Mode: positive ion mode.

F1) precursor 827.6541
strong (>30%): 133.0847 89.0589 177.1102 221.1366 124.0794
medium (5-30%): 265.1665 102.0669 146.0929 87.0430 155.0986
By mass alone: 89.0589 C4H9O2+, 87.0430 C4H7O2+. Elutes at 4.7 min.

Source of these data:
Sample origin: Homo sapiens
MS platform: maXis
Study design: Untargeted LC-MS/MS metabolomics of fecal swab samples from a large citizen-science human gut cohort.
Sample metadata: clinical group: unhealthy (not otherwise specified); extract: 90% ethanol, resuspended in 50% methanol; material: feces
Project: AmericanGut3K dataset
Accession: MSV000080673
